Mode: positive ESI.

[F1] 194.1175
58.066=19 "C3H8N+"|107.049=3 "C7H7O+"|124.087=2|135.044=58 "C8H7O2+"|135.091=4|135.116=3 "C10H15+"|136.047=3|152.119=5|152.143=2|194.117=100 "C11H16NO2+ precursor"
Result: [M]+ of C11H16NO2; best candidate, uncertain: (4-carboxyphenyl)methyl-trimethylazanium, C[N+](C)(C)Cc1ccc(C(=O)O)cc1. It comes off at 11.8 min.
Ranked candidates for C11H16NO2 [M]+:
  (4-carboxyphenyl)methyl-trimethylazanium, C[N+](C)(C)Cc1ccc(C(=O)O)cc1 (0.54)
  (3-carboxyphenyl)methyl-trimethylazanium, C[N+](C)(C)Cc1cccc(C(=O)O)c1 (0.06)
  something else (0.40)

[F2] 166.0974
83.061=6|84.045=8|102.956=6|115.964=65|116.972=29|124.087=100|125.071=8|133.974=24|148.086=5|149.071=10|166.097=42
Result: Ion formula C8H12N3O+; adduct and structure open. This scan alone may not settle the call. It comes off at 11.7 min.

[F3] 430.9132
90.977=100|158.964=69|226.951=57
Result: Likely salt cluster ion: C6H6O12Na7+. It comes off at 11.8 min.

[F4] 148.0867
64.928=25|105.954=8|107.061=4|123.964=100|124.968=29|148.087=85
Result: Ion formula probably C8H10N3+. Much of the strong signal is not assigned to this ion. It comes off at 11.8 min.

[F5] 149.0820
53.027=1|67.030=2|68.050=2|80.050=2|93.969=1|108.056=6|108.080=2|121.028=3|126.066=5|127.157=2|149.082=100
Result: Ion formula C7H9N4+; adduct and structure open. It comes off at 11.7 min.

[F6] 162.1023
73.029=1|80.050=1 "C5H6N+"|95.061=1 "C5H7N2+"|95.086=1 "C7H11+"|119.059=1|121.016=1|121.076=3 "C7H9N2+"|121.966=2|122.072=1 "C6H8N3+"|122.084=1 "C7H10N2+•"|123.079=1 "C6H9N3+•"|135.092=2 "C8H11N2+"|136.087=1 "C7H10N3+"|138.993=3|139.027=1|145.076=1 "C9H9N2+"|146.096=1|147.079=1 "C8H9N3+•"|162.102=100 "C9H12N3+ precursor"
Result: Ion formula C9H12N3+; adduct and structure open. This scan alone may not settle the call. It comes off at 11.8 min.

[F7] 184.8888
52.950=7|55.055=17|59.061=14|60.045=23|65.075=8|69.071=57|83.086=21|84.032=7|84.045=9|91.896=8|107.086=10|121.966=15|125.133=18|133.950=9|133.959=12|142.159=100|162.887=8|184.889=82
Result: Likely inorganic or metal-containing ion. This scan alone may not settle the call. It comes off at 11.8 min.

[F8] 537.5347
55.057=5|66.969=6|82.007=6|248.234=8|265.824=8|281.295=26|282.279=100 "C18H36NO+"|299.305=29 "C18H39N2O+"
Result: [M+H]+ of C34H68N2O2; probably N-[2-(hexadecanoylamino)ethyl]hexadecanamide, CCCCCCCCCCCCCCCC(=O)NCCNC(=O)CCCCCCCCCCCCCCC or a near isomer. Class: Fatty Acyls. It comes off at 11.7 min.
Ranked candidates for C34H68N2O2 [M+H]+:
  N-[2-(hexadecanoylamino)ethyl]hexadecanamide, CCCCCCCCCCCCCCCC(=O)NCCNC(=O)CCCCCCCCCCCCCCC (0.71)
  2-hexyl-N-[2-(2-hexyldecanoylamino)ethyl]decanamide, CCCCCCCCC(CCCCCC)C(=O)NCCNC(=O)C(CCCCCC)CCCCCCCC (0.04)
  something else (0.25)

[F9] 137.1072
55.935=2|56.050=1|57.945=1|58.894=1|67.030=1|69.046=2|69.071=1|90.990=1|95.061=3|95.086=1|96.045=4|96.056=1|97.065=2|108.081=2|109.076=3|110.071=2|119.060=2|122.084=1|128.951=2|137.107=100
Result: Likely formula C8H12N2 ([M+H]+, ion C8H13N2+). It comes off at 11.7 min.

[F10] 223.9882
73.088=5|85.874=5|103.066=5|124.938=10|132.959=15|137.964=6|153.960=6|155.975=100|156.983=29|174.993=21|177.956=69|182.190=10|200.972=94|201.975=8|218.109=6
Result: Likely inorganic or metal-containing ion. It comes off at 11.8 min.

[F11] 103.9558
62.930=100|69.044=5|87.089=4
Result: Likely inorganic or metal-containing ion. This scan alone may not settle the call. It comes off at 11.7 min.

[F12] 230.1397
88.968=5|143.905=8|148.087=29 "C8H10N3+"|183.999=5|230.140=100 "C12H16N5+ precursor"
Result: Ion formula probably C12H16N5+. It comes off at 11.7 min.

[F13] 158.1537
57.071=13 "C4H9+"|58.066=6 "C3H8N+"|90.977=17|102.092=39 "C5H12NO+"|117.959=6|121.966=8|135.982=15|158.154=100 "C9H20NO+ precursor"
Result: Likely formula C9H19NO ([M+H]+, ion C9H20NO+). It comes off at 11.8 min.

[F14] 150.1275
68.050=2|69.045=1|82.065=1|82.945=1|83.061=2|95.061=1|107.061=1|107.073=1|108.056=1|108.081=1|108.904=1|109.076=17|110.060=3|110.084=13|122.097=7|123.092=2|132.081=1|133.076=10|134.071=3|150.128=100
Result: Ion formula C10H16N+; adduct and structure open. It comes off at 11.8 min.

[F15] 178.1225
58.066=20 "C3H8N+"|59.074=3|91.055=14 "C7H7+"|119.049=54 "C8H7O+"|136.087=5|137.107=3|155.975=9|161.107=3|178.122=100 "C11H16NO+ precursor"
Result: Likely formula C11H16NO ([M]+, ion C11H16NO+). It comes off at 11.8 min.
Ranked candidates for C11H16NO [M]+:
  trimethyl(phenacyl)azanium, C[N+](C)(C)CC(=O)c1ccccc1 (0.15)
  (2-formylphenyl)methyl-trimethylazanium, C[N+](C)(C)Cc1ccccc1C=O (0.13)
  (4-formylphenyl)methyl-trimethylazanium, C[N+](C)(C)Cc1ccc(C=O)cc1 (0.04)
  something else (0.68)

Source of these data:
Sample origin: Rattus norvegicus
Instrument: Q Exactive
Sample metadata: extract: methanol-water methanol-water (1:1); material: feces; latitude and longitude as deposited: 42.06 N, 87.67 W; strain: Sprague Dawley; time: time point 1; treatment: prebiotic diet (GOS and polydextrose); method: C18 reverse phase, positive mode, Q Exactive
Project: ONR Primary - Stool and Plasma
Accession: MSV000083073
